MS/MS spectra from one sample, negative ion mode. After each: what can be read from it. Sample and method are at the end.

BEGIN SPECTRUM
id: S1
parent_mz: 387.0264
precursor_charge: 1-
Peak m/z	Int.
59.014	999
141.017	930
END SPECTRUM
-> Likely salt cluster ion: C10H15O10Na4-. (p = 0.95). It comes off at 888 s. Collision energy 40.

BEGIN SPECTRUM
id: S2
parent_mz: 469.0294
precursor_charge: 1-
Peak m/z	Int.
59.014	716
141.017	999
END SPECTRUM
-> Likely salt cluster ion: C12H18O12Na5-. (p = 0.92). It comes off at 895 s. Collision energy 40.

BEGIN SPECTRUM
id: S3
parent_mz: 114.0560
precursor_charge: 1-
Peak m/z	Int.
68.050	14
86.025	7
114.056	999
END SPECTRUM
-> The ion is C5H8NO2-. Class: Carboxylic acids and derivatives. (p = 1.00). It comes off at 895 s. Collision energy 40.
Peak formulas, by exact mass: 68.050 = C4H6N- (CH2O2 lost) | 86.025 = C3H4NO2- (C2H4 lost) | 114.056 = C5H8NO2- (precursor)

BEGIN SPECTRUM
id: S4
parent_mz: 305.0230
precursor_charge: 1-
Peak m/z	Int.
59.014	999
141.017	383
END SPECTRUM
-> Likely salt cluster ion: C8H12O8Na3-. (p = 0.97). It comes off at 896 s. Collision energy 40.

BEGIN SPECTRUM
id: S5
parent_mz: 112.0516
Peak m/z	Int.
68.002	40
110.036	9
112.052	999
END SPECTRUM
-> The ion is C4H6N3O-. (p = 1.00). It comes off at 927 s. Collision energy 40.
Peak formulas, by exact mass: 68.002 = C2N2O-• | 112.052 = C4H6N3O- (precursor)

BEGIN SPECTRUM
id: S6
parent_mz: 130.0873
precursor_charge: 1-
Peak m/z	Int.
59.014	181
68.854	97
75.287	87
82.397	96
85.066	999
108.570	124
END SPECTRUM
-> The ion is C6H12NO2-. (p = 1.00). It comes off at 937 s. Collision energy 40.
Peak formulas, by exact mass: 59.014 = C2H3O2- (C4H9N lost) | 85.066 = C5H9O- (CH3NO lost)

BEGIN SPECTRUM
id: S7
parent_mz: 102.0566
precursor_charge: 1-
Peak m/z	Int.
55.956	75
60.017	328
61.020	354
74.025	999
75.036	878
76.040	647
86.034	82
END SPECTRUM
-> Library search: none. No formula scored well. Mass differences fit C2H4 to 74.025. Fragments with one fitting formula: 74.025 C2H4NO2-. It comes off at 942 s. Collision energy 40.

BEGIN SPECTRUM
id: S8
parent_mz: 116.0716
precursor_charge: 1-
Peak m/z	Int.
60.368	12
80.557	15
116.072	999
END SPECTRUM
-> The ion is C5H10NO2-. A better scan would help confirm this. It comes off at 944 s. Collision energy 40.

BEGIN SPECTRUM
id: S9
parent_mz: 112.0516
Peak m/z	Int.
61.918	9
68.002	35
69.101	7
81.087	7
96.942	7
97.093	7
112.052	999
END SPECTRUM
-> Tentative composition C4H6N3O-. It comes off at 962 s. Collision energy 40.

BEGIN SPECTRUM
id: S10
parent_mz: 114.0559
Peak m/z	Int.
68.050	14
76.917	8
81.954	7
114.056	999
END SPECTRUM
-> The ion is C5H8NO2-. It comes off at 964 s. Collision energy 40.

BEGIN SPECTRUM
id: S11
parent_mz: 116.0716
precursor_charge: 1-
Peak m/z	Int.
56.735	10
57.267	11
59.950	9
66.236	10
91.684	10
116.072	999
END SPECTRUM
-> The ion is C5H10NO2-. A better scan would help confirm this. It comes off at 967 s. Collision energy 40.

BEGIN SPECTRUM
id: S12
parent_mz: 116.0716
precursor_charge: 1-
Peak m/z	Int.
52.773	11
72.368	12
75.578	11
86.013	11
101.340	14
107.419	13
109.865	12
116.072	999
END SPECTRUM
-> The ion is C5H10NO2-. A better scan would help confirm this. It comes off at 979 s. Collision energy 40.

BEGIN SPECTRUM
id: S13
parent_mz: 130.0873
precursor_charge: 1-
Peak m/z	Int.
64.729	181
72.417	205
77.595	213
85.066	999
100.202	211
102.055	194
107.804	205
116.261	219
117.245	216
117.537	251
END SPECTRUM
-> The ion is C6H12NO2-. A better scan would help confirm this. Much of the strong signal is not assigned to this ion. It comes off at 982 s. Collision energy 40.

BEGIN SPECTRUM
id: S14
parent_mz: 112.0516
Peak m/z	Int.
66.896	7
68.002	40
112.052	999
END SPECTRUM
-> The ion is C4H6N3O-. A better scan would help confirm this. (p = 0.92). It comes off at 985 s. Collision energy 40.
Peak formulas, by exact mass: 68.002 = C2N2O-• | 112.052 = C4H6N3O- (precursor)

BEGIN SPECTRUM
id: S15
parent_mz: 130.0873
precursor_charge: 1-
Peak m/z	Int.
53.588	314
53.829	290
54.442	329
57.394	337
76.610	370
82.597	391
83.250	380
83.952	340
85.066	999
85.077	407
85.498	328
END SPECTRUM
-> The ion is C6H12NO2-. Much of the strong signal is not assigned to this ion. It comes off at 987 s. Collision energy 40.

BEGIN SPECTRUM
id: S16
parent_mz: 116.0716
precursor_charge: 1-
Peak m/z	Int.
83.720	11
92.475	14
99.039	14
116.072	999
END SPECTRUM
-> The ion is C5H10NO2-. A better scan would help confirm this. It comes off at 990 s. Collision energy 40.

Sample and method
Organism or sample type: Mus musculus
Instrument: Thermo Q Exactive Orbitrap
Genotype: wild type
Treatment: none (no isotopic labeling)
Extract: 80% methanol
Strain: Rx-GFP knock-in EB5 embryonic stem cell line
Material: embryonic stem cell derived eye organoids
Run details: chromatography: HILIC; XBridge BEH Amide (100 x 3.0mm, 3.5um)
Data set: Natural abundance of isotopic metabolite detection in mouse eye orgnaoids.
